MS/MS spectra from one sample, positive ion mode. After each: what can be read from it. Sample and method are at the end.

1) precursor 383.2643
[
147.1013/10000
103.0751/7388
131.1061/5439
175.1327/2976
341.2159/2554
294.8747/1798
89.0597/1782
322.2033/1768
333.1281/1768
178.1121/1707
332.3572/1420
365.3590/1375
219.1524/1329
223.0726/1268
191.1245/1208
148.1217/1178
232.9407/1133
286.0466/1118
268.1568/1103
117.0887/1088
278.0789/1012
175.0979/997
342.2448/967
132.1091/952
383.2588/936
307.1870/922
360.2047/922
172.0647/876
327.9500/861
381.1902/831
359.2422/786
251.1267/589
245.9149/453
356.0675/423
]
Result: Ion formula probably C18H39O8+. (p = 0.64). Retention time: 3.7 min.
Structure candidates for C18H38O8 [M+H]+, most likely first: COCCOCCOCCOCCOCCOCCOCCOC(C)C, p=0.38; CCOCCOCCOCCCOC(O)CCOCCOCCOCC, p=0.06; CCOCCOCCOCCCOC(CCO)OCCOCCOCC, p=0.05; other, p=0.51
Fragment ions: m/z 341.2159 C15H33O8+ (loss of C3H6); m/z 175.1327 C9H19O3+; m/z 175.0979 C8H15O4+; m/z 147.1013 C7H15O3+; m/z 131.1061 C7H15O2+; m/z 103.0751 C5H11O2+; m/z 89.0597 C4H9O2+

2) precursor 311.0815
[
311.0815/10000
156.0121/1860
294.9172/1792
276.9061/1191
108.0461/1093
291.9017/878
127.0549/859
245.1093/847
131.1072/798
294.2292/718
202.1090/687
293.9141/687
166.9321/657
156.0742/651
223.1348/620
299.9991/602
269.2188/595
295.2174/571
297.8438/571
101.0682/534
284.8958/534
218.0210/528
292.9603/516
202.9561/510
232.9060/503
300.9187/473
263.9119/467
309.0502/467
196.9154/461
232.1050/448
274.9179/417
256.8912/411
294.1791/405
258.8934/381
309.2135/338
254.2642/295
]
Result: Tentatively Sulfadimethoxine, COc1cc(NS(=O)(=O)c2ccc(N)cc2)nc(OC)n1 (C12H14N4O4S, [M+H]+). Retention time: 3.5 min.

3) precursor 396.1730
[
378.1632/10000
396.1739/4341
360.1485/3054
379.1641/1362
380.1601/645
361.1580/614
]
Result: Ion formula probably C21H28ClFNO3+. This ion alone may not settle the call. (p = 0.84). Retention time: 4.9 min.
Fragment ions: m/z 396.1739 C21H28ClFNO3+ (precursor); m/z 378.1632 C21H26ClFNO2+ (loss of H2O); m/z 361.1580 C21H26ClO3+ (loss of H2FN)

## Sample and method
Species: Homo sapiens
Instrument: maXis
Run details: extract: ethanol-water 1:1; material: facial skin swab; clinical group: healthy; method: C18 reverse phase, ESI positive, maXis
Project: Shiseido skin samples
Tags: skin, beauty products
